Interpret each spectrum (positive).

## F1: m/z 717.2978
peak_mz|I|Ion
70.0654|1000|C4H8N+
86.0965|123|C5H12N+
120.0809|113|C8H10N+
136.0761|73|C8H10NO+
175.0867|71|C10H11N2O+
181.0972|66|C9H13N2O2+
198.0917|147|C13H12NO+
214.0864|64|C13H12NO2+
228.1017|115|C14H14NO2+
245.1131|913|C10H17N2O5+
246.1162|81|
264.1229|301|C14H18NO4+
361.1546|251|C22H21N2O3+
362.1586|69|
389.1501|82|C23H21N2O4+
391.1652|119|C23H23N2O4+
409.1755|98|C23H25N2O5+
419.1605|83|C24H23N2O5+
Assignment: Ion C34H45N4O13+, likely [M+H]+ of C34H44N4O13; structure open. Retention 2.4 min.
Ranked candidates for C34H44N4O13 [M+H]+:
0.16 O=C(O)CCC(NC(=O)C1CCCN1C(=O)C(Cc1ccc(O)cc1)NC(=O)C(Cc1ccccc1)NCC(=O)C(O)C(O)C(O)CO)C(=O)O (in silico)
0.84 not listed

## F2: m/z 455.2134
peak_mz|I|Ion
70.0654|1000|C4H8N+
72.0810|412|C4H10N+
84.0444|555|C4H6NO+
86.0965|65|C5H12N+
102.0550|929|C4H8NO2+
118.0863|347|C5H12NO2+
155.1179|49|C8H15N2O+
181.0973|607|C9H13N2O2+
182.1009|61|
183.1131|907|C9H15N2O2+
184.1165|87|
209.0922|418|C10H13N2O3+
210.0957|47|
211.1078|71|C10H15N2O3+
229.1182|1000|C10H17N2O4+
230.1220|114|
247.1288|68|C10H19N2O5+
338.1345|165|C15H20N3O6+
Assignment: Ion C20H31N4O8+, likely [M+H]+ of C20H30N4O8; structure open. Likely class: Polypeptides. Retention 2.4 min.
Ranked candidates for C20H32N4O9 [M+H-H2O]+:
0.10 CC(C)C(NC(=O)C(CCC(=O)O)NC(=O)C1CCCN1C(=O)C(N)CCC(=O)O)C(=O)O (in silico)
0.90 not listed

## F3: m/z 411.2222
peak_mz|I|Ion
56.0500|73|C3H6N+
69.0338|90|C4H5O+
70.0654|1000|C4H8N+
72.0810|252|C4H10N+
84.0445|140|C4H6NO+
84.0809|227|C5H10N+
86.0965|450|C5H12N+
87.0441|118|C4H7O2+
89.0598|190|C4H9O2+
99.0441|84|C5H7O2+
110.0713|244|C5H8N3+
111.0443|111|C6H7O2+
116.0707|87|C5H10NO2+
120.0809|172|C8H10N+
129.1025|227|C6H13N2O+
133.0862|99|C6H13O3+
140.0710|201|C7H10NO2+
251.1393|162|C13H19N2O3+
Assignment: Ion C17H32N4NaO6+, likely [M+Na]+ of C17H32N4O6; structure open. Likely class: Polypeptides. This ion alone may not settle the call. Retention 2.4 min.

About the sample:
Source: Lactobacillus acidophilus
Acquired on: Q Exactive
Preparation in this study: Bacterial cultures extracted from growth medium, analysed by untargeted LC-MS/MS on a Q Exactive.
Treatment: bile acids added
Time: 72 h
Strain: G000011985 | Lactobacillus acidophilus ATCC 832
Material: bacterial culture
Title: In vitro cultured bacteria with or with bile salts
